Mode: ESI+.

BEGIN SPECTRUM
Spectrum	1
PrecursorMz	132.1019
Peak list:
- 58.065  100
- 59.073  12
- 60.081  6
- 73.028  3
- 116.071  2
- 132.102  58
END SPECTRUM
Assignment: Likely Beta-alanine betaine, C[N+](C)(C)CCC(=O)[O-] or a close isomer (C6H13NO2, [M+H]+). Likely class: Organonitrogen compounds. Estimated probability 0.74. Retention 0.7 min.
Candidates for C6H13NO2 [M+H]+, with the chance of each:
  Beta-alanine betaine, C[N+](C)(C)CCC(=O)[O-] (0.74)
  not listed (0.26)
Peak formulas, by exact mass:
  m/z 58.065 C3H8N+ dimethyliminium
  m/z 60.081 C3H10N+ protonated trimethylamine
  m/z 132.102 precursor

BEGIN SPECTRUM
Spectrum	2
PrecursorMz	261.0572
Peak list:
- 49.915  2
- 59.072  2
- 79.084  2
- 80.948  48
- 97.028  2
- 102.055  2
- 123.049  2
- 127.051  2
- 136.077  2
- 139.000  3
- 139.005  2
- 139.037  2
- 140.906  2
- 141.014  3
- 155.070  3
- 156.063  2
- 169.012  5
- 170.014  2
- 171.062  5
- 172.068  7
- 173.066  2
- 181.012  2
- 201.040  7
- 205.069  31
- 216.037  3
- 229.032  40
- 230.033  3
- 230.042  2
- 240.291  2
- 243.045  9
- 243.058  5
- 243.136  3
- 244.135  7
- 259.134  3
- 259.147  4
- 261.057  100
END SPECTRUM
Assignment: Ion C8H14NaO8+, likely [M+Na]+ of C8H14O8; structure open. Estimated probability 0.92. Retention 0.8 min.
Candidates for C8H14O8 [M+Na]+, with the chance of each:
  COC1(C(=O)O)OC(CO)C(O)C(O)C1O (0.11)
  not listed (0.89)
Peak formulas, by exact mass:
  m/z 139.000 C4H4NaO4+
  m/z 139.037 C5H8NaO3+
  m/z 169.012 C5H6NaO5+ loss of C3H8O3
  m/z 171.062 C6H12NaO4+ loss of C2H2O4
  m/z 201.040 C8H9O6+ loss of H5NaO2
  m/z 205.069 C6H14NaO6+ loss of C2O2
  m/z 229.032 C7H10NaO7+ loss of CH4O
  m/z 261.057 precursor

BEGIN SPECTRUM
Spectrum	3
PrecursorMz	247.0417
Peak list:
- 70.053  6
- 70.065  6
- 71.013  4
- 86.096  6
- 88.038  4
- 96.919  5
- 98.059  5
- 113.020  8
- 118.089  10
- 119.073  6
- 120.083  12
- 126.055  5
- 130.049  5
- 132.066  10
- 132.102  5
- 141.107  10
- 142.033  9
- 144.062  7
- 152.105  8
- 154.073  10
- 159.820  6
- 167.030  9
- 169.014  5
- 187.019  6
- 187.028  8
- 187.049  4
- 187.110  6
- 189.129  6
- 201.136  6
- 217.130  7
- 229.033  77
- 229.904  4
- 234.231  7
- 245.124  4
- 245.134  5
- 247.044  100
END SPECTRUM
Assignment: Small ions: 71.013 C3H3O2+. Retention 0.8 min.

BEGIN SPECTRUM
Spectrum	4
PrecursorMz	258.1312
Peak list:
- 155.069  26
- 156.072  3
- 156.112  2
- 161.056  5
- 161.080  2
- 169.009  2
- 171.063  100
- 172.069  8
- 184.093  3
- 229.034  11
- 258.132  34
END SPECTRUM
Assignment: Best ion formula, uncertain: C10H21NNaO5+. Another ion of the same compound would help confirm this. Estimated probability 0.67. Retention 0.8 min.
Peak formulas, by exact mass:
  m/z 155.069 C6H12NaO3+
  m/z 171.063 C6H12NaO4+ loss of C4H9NO
  m/z 258.132 precursor

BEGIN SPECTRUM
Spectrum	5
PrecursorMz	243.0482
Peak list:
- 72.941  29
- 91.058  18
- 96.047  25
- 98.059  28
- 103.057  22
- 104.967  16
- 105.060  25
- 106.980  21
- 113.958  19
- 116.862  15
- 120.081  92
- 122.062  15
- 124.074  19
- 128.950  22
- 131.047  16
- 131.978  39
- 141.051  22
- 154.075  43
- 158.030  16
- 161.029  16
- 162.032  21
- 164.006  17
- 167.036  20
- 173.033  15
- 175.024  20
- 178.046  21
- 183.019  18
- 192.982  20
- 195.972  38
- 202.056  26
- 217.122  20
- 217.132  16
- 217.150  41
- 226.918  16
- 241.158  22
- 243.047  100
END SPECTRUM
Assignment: Not annotated. Retention 1.0 min.

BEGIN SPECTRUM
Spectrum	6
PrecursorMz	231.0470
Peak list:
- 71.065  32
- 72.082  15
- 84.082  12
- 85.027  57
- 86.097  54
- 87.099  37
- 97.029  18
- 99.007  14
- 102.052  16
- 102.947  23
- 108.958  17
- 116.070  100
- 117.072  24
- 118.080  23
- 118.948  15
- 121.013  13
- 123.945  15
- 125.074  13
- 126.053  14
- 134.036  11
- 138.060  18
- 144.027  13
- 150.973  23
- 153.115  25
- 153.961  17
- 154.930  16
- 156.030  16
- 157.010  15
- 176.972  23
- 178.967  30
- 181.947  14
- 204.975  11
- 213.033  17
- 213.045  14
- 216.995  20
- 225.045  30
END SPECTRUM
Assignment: Unknown. Retention 1.0 min.

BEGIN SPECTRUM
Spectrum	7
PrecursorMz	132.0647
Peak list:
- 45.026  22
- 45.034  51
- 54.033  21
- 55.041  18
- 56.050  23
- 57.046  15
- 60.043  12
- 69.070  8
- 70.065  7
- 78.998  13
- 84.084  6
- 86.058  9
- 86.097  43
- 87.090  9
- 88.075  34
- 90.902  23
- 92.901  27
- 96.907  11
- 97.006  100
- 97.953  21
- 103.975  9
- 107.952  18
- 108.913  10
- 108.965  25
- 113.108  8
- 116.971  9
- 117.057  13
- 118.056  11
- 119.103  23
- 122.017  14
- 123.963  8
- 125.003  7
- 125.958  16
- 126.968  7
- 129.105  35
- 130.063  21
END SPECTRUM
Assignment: Best ion formula, uncertain: C5H10NO3+. Much of the strong signal is not assigned to this ion. Retention 1.3 min.

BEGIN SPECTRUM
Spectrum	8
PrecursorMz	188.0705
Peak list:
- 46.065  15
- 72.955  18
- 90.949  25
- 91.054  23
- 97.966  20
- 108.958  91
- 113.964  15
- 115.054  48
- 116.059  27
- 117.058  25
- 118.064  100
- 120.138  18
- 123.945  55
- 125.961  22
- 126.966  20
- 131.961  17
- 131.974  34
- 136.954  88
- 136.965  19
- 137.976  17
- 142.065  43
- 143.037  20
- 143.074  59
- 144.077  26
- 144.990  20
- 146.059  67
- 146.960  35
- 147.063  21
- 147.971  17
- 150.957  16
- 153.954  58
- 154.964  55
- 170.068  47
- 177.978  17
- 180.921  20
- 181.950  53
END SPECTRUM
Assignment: Ion formula C11H10NO2+; adduct and structure open. Much of the strong signal is not assigned to this ion. Retention 1.4 min.

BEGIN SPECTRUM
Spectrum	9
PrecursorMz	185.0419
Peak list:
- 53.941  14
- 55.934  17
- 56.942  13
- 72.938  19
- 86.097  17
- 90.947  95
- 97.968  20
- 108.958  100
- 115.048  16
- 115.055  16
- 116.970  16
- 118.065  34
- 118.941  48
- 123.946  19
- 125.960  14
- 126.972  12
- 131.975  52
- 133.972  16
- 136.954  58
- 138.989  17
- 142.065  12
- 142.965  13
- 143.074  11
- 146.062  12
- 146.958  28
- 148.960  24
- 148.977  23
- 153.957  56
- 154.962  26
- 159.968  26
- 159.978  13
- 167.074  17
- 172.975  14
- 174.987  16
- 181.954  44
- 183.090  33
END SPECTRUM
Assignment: No confident match or formula. Retention 1.4 min.

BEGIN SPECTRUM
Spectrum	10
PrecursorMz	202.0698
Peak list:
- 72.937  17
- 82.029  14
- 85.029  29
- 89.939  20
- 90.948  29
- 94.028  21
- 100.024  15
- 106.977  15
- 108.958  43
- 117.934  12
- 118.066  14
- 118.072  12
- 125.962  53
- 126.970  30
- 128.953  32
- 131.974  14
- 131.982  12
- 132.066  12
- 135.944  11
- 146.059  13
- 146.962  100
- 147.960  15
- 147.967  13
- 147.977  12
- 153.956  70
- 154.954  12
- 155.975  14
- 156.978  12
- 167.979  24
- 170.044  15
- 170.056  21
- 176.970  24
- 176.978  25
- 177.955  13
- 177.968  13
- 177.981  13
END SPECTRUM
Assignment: Mass differences fit CH4O to 170.044. Small ions: 132.066 C5H10NO3+, 85.029 C4H5O2+, 82.029 C4H4NO+. Retention 1.6 min.

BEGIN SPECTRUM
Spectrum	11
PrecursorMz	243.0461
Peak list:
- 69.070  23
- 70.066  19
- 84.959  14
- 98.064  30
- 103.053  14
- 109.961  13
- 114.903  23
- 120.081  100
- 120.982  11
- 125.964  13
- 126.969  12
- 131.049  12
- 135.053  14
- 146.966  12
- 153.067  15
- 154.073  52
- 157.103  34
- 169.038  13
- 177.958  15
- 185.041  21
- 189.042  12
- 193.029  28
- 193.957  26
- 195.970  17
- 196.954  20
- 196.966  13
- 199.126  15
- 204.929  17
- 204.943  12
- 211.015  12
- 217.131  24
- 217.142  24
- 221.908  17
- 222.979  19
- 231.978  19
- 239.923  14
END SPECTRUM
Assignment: Small ions: 70.066 C4H8N+. Retention 2.4 min.

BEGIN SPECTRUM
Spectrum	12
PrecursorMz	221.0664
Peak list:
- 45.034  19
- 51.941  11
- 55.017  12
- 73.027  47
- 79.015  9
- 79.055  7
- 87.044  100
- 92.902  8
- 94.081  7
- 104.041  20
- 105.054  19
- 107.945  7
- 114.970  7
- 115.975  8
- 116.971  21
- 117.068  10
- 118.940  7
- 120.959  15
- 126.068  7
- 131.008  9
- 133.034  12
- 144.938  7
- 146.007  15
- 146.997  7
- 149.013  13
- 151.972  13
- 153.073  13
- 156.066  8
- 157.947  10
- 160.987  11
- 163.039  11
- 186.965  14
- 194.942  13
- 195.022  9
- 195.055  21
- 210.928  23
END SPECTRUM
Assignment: Best ion formula, uncertain: C8H13O7+. The call may need more than this one scan. Much of the strong signal is not assigned to this ion. Retention 2.5 min.

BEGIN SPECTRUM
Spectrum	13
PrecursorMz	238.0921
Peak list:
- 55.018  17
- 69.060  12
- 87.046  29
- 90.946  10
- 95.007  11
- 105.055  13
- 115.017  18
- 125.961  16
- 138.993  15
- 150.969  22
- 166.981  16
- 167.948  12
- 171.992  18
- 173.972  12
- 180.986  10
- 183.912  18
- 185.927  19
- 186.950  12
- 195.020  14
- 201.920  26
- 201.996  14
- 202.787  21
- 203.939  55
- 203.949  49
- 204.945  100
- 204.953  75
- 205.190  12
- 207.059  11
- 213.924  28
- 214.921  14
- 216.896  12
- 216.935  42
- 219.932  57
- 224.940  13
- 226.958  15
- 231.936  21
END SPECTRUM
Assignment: Small ions: 105.055 C4H9O3+, 55.018 C3H3O+. Retention 2.6 min.

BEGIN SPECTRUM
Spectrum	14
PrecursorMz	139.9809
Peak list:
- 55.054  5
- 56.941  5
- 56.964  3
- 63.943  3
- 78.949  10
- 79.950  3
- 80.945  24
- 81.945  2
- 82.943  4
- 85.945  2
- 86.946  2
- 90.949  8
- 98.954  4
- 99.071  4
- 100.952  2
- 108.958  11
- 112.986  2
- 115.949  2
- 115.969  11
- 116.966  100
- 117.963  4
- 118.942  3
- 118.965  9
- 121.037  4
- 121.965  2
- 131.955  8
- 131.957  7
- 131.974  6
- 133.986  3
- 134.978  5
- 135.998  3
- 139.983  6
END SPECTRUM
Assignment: Reads as inorganic or metal-containing ion. Estimated probability 0.80. Retention 3.3 min.

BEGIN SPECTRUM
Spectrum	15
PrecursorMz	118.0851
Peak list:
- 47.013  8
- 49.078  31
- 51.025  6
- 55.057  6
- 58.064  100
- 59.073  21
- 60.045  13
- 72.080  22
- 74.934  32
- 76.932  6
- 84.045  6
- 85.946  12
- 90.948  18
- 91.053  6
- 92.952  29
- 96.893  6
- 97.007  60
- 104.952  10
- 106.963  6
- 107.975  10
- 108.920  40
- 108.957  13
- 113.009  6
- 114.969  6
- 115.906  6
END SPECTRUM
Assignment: Mass differences fit CH2O2 to 72.080, C2H4O2 to 58.064. Small ions: 72.080 C4H10N+, 60.045 C2H6NO+, 58.064 C3H8N+. Retention 4.3 min.

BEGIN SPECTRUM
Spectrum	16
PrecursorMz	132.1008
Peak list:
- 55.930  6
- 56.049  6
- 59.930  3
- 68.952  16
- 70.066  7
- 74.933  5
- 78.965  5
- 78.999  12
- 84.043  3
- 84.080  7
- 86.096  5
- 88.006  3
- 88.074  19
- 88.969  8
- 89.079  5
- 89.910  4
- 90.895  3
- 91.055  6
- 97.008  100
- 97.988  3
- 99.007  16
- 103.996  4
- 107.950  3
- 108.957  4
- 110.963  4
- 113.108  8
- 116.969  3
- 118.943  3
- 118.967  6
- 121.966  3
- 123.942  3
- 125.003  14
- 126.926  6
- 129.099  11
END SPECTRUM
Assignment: Ion formula C6H14NO2+; adduct and structure open. This scan alone may not settle the call. Much of the strong signal is not assigned to this ion. Retention 6.2 min.

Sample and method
Sample origin: Dictyotales
Instrument: UHPLC-ESI-MS qTof
Preparation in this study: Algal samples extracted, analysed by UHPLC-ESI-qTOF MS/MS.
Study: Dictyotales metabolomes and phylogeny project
